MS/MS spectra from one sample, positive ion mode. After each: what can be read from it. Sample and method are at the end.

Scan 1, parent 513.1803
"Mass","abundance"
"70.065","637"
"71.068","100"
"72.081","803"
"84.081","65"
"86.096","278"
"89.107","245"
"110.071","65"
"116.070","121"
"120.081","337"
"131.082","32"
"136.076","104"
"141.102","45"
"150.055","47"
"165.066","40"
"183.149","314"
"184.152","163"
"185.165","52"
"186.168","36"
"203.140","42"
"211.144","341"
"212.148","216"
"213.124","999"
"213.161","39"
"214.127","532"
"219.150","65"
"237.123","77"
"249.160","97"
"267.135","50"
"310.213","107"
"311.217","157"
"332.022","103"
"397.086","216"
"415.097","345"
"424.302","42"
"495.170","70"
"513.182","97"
Fragments with one fitting formula: 136.076 C8H10NO+, 120.081 C8H10N+, 116.070 C5H10NO2+, 110.071 C5H8N3+, 89.107 C4H13N2+, 86.096 C5H12N+, 84.081 C5H10N+, 72.081 C4H10N+, 70.065 C4H8N+. Possible markers: 120.081 (phenylalanine immonium), 86.096 (leucine or isoleucine immonium), 70.065 (proline immonium). Formula candidates: C25H29N4O6S+ (86% of fragment height). Elutes at 4.4 min.

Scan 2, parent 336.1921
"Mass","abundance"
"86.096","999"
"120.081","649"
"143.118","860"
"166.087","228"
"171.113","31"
[M+H]+ of C17H25N3O4; a weak lead is Gly-Leu-Phe, CC(C)CC(NC(=O)CN)C(=O)NC(Cc1ccccc1)C(=O)O or something close to it. Elutes at 4.5 min.
Annotated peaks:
  166.087: C9H12NO2+
  143.118: C7H15N2O+
  120.081: C8H10N+
  86.096: C5H12N+
Possible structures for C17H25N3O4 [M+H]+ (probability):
  0.22 Gly-Ile-Phe, CCC(C)C(NC(=O)CN)C(=O)NC(Cc1ccccc1)C(=O)O
  0.19 Gly-Leu-Phe, CC(C)CC(NC(=O)CN)C(=O)NC(Cc1ccccc1)C(=O)O
  0.59 none of these

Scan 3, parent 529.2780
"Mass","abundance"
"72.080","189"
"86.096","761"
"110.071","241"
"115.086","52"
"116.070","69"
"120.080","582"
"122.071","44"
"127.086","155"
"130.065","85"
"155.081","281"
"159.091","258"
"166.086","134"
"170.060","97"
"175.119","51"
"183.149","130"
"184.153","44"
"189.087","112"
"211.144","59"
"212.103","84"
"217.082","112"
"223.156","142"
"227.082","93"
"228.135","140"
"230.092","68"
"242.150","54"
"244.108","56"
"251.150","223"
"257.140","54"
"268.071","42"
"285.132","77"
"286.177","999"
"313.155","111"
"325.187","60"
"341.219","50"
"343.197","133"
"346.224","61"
Best ion formula, uncertain: C26H37N6O6+. Elutes at 4.5 min.
Annotated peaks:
  346.224: C18H28N5O2+
  343.197: C15H27N4O5+
  341.219: C16H29N4O4+
  325.187: C15H25N4O4+
  313.155: C18H21N2O3+
  286.177: C13H24N3O4+
  285.132: C10H17N6O4+
  268.071: C14H10N3O3+
  257.140: C14H17N4O+
  251.150: C12H19N4O2+
  244.108: C13H14N3O2+
  242.150: C11H20N3O3+
  230.092: C12H12N3O2+
  228.135: C10H18N3O3+
  227.082: C13H11N2O2+
  223.156: C11H19N4O+
  217.082: C8H13N2O5+
  212.103: C9H14N3O3+
  211.144: C11H19N2O2+
  189.087: C7H13N2O4+
  183.149: C10H19N2O+
  175.119: C6H15N4O2+
  170.060: C11H8NO+
  166.086: C9H12NO2+
  159.091: C10H11N2+
  155.081: C7H11N2O2+
  130.065: C9H8N+
  127.086: C6H11N2O+
  122.071: C6H8N3+
  120.080: C8H10N+
  116.070: C5H10NO2+
  115.086: C5H11N2O+
  110.071: C5H8N3+
  86.096: C5H12N+
  72.080: C4H10N+

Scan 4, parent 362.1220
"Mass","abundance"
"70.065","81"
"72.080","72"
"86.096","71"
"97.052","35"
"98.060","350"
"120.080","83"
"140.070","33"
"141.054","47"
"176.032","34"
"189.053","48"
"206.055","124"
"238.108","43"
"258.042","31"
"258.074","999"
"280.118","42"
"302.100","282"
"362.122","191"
Mass differences fit C2H4O2 to 302.100. Fragments with one fitting formula: 120.080 C8H10N+, 98.060 C5H8NO+, 86.096 C5H12N+, 72.080 C4H10N+, 70.065 C4H8N+. Formula candidates: C16H21NNaO7+ (91% of fragment height). Elutes at 4.6 min.

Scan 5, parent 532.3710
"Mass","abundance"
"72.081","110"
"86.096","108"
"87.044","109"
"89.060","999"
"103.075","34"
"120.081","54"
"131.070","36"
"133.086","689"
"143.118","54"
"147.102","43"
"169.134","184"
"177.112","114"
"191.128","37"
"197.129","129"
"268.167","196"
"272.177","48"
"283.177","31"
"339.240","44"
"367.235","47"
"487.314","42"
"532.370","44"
Ion C24H54NO11+, likely [M+NH4]+ of C24H50O11; structure open. Class: Organooxygen compounds. Elutes at 4.6 min.
Annotated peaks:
  532.370: C24H54NO11+ (precursor)
  268.167: C15H24O4+•
  177.112: C8H17O4+
  147.102: C7H15O3+
  89.060: C4H9O2+
  87.044: C4H7O2+
Possible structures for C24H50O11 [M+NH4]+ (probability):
  0.08 CC(CO)OCC(C)OCC(C)OCC(C)OCCOCCOCCOCCOCCOCCO (in silico)
  0.08 CCCCOCCOCCOCCOCCOCCOCCOCCOCCOCCOCCO
  0.04 CCC(C)OCCOCCOCCOCCOCCOCCOCCOCCOCCOCCO
  0.80 none of these

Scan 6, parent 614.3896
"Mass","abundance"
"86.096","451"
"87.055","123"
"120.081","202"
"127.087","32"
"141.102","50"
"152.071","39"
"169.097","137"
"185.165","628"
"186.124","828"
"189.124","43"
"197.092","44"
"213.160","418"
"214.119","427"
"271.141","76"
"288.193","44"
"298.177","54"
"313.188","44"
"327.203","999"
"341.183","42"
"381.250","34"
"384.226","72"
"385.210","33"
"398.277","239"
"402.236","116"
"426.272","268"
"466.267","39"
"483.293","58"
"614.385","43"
Fragments with one fitting formula: 169.097 C8H13N2O2+, 141.102 C7H13N2O+, 120.081 C8H10N+, 87.055 C3H7N2O+, 86.096 C5H12N+. Possible markers: 120.081 (phenylalanine immonium), 86.096 (leucine or isoleucine immonium). Formula candidates: C31H53N5NaO6+ (100% of fragment height). Elutes at 4.5 min.

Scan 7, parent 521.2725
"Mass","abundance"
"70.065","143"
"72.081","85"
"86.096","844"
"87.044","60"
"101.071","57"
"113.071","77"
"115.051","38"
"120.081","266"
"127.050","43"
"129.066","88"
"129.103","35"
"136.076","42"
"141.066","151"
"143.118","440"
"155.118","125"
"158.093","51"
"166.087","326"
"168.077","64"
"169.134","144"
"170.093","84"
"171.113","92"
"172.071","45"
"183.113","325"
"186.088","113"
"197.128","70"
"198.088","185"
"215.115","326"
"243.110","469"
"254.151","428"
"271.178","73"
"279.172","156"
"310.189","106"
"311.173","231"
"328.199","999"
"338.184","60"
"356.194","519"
Best ion formula, uncertain: C24H37N6O7+. Elutes at 4.4 min.
Annotated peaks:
  328.199: C16H28N2O5+•
  310.189: C16H26N2O4+•
  254.151: C12H20N3O3+
  243.110: C9H15N4O4+
  215.115: C8H15N4O3+
  198.088: C8H12N3O3+
  197.128: C10H17N2O2+
  186.088: C7H12N3O3+
  183.113: C9H15N2O2+
  172.071: C6H10N3O3+
  171.113: C8H15N2O2+
  170.093: C7H12N3O2+
  169.134: C9H17N2O+
  168.077: C7H10N3O2+
  166.087: C9H12NO2+
  158.093: C6H12N3O2+
  155.118: C8H15N2O+
  143.118: C7H15N2O+
  141.066: C6H9N2O2+
  136.076: C8H10NO+
  129.066: C5H9N2O2+
  127.050: C5H7N2O2+
  120.081: C8H10N+
  113.071: C5H9N2O+
  101.071: C4H9N2O+
  87.044: C4H7O2+
  86.096: C5H12N+
  72.081: C4H10N+
  70.065: C4H8N+

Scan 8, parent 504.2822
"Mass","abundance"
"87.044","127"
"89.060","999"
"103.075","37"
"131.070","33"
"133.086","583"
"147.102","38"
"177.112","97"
Best ion formula, uncertain: C25H38N5O6+. This scan alone may not settle the call. Elutes at 4.6 min.
Annotated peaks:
  87.044: C4H7O2+

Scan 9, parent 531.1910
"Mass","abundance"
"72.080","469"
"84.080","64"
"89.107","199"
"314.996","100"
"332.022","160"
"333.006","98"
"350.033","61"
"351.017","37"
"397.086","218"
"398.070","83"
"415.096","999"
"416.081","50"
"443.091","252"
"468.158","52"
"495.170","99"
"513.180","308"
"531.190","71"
Mass differences fit H2O to 513.180. Formula candidates: C23H25F2N8O5+ (100% of fragment height); C25H31N4O7S+ (100% of fragment height). The first would be C23H24F2N8O5 as [M+H]+. Assuming C23H25F2N8O5+: fragments: 513.180 C23H23F2N8O4+, 495.170 C23H21F2N8O3+, 468.158 C22H20F2N7O3+, 443.091 C19H13F2N6O5+, 416.081 C18H12F2N5O5+, 415.096 C18H13F2N6O4+, 398.070 C18H10F2N5O4+, 397.086 C18H11F2N6O3+, 350.033 C13H6F2N5O5+, 89.107 C4H13N2+, 84.080 C5H10N+, 72.080 C4H10N+. Elutes at 4.4 min.

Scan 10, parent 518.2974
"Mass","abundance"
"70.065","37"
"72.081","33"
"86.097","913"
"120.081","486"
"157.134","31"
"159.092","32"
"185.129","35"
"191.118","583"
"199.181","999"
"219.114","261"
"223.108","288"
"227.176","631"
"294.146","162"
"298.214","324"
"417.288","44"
Best ion formula, uncertain: C26H40N5O6+. This scan alone may not settle the call. Elutes at 4.5 min.
Annotated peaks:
  294.146: C14H20N3O4+
  227.176: C12H23N2O2+
  223.108: C11H15N2O3+
  219.114: C12H15N2O2+
  199.181: C11H23N2O+
  191.118: C11H15N2O+
  120.081: C8H10N+
  86.097: C5H12N+
Possible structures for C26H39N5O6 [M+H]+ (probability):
  0.10 CC(C)C(N)C(=O)NC(C(=O)NCC(=O)N1CCCC1C(=O)NC(Cc1ccccc1)C(=O)O)C(C)C (in silico)
  0.90 none of these

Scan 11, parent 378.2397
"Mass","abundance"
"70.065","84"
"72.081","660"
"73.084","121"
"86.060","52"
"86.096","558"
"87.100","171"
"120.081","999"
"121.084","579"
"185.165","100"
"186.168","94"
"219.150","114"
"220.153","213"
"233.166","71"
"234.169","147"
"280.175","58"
[M+H]+ of C20H31N3O4; a weak lead is Val-Ile-Phe, CCC(C)C(NC(=O)C(N)C(C)C)C(=O)NC(Cc1ccccc1)C(=O)O or something close to it. Elutes at 4.5 min.
Annotated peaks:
  233.166: C14H21N2O+
  219.150: C13H19N2O+
  185.165: C10H21N2O+
  120.081: C8H10N+
  86.096: C5H12N+
  86.060: C4H8NO+
  72.081: C4H10N+
  70.065: C4H8N+
Possible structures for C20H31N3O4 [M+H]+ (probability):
  0.19 Val-Leu-Phe, CC(C)CC(NC(=O)C(N)C(C)C)C(=O)NC(Cc1ccccc1)C(=O)O
  0.08 Val-Ile-Phe, CCC(C)C(NC(=O)C(N)C(C)C)C(=O)NC(Cc1ccccc1)C(=O)O
  0.73 none of these

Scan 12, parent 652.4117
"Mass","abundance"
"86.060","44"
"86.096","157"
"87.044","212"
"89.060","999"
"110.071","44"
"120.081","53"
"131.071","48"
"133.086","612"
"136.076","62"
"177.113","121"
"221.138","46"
Best ion formula, uncertain: C28H62NO15+. Elutes at 4.5 min.
Annotated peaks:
  221.138: C10H21O5+
  177.113: C8H17O4+
  131.071: C6H11O3+
  89.060: C4H9O2+
  87.044: C4H7O2+

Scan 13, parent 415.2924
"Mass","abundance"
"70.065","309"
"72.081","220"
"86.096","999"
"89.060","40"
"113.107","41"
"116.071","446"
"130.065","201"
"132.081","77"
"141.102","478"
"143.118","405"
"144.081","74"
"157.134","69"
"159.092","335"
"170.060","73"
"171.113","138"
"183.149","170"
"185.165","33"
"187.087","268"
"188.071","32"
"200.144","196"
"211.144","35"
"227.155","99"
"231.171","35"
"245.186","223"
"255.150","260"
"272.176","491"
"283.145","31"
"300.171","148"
Ion C20H39N4O5+, likely [M+H]+ of C20H38N4O5; structure open. Class: Polypeptides. This scan alone may not settle the call. Elutes at 4.5 min.
Annotated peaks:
  272.176: C18H24O2+•
  245.186: C12H25N2O3+
  227.155: C15H19N2+
  200.144: C14H18N+
  187.087: C11H11N2O+
  183.149: C10H19N2O+
  171.113: C8H15N2O2+
  170.060: C11H8NO+
  159.092: C10H11N2+
  157.134: C8H17N2O+
  144.081: C10H10N+
  143.118: C7H15N2O+
  141.102: C7H13N2O+
  132.081: C9H10N+
  130.065: C9H8N+
  116.071: C5H10NO2+
  113.107: C6H13N2+
  86.096: C5H12N+
  72.081: C4H10N+
  70.065: C4H8N+

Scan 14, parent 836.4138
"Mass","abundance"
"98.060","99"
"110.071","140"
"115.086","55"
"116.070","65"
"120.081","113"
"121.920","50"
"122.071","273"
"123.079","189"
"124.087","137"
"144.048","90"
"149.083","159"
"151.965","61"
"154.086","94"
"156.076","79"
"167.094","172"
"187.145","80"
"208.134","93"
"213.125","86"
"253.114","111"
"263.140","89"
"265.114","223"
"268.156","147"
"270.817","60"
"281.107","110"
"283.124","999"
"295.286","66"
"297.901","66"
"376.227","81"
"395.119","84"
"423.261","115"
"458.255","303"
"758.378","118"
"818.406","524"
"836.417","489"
Fragments with one fitting formula: 156.076 C6H10N3O2+, 149.083 C7H9N4+, 124.087 C6H10N3+, 122.071 C6H8N3+, 120.081 C8H10N+, 116.070 C5H10NO2+, 115.086 C5H11N2O+, 110.071 C5H8N3+, 98.060 C5H8NO+. Elutes at 4.6 min.

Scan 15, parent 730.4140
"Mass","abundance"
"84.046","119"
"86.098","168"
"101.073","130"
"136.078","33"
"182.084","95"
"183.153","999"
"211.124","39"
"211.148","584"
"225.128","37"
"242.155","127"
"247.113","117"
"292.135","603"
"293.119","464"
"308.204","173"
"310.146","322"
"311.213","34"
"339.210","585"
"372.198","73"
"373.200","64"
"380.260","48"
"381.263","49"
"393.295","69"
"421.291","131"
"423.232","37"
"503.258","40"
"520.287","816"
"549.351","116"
Best ion formula, uncertain: C36H56N7O9+. Elutes at 4.5 min.
Annotated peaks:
  549.351: C25H49N4O9+
  520.287: C24H38N7O6+
  421.291: C20H41N2O7+
  381.263: C22H37O5+
  310.146: C8H20N7O6+
  308.204: C10H26N7O4+
  293.119: C22H15N+•
  292.135: C8H18N7O5+
  247.113: C18H15O+
  242.155: C16H20NO+
  211.148: C16H19+

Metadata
Species: Burkholderia
MS platform: Orbitrap ID-X
Preparation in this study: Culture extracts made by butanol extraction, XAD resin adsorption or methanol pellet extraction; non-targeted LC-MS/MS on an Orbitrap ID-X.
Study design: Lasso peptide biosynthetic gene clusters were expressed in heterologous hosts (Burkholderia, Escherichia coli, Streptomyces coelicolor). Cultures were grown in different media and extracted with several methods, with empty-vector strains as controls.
Method: Orbitrap ID-X LC-MS/MS
Extract: XAD resin
Genotype: empty vector control
Data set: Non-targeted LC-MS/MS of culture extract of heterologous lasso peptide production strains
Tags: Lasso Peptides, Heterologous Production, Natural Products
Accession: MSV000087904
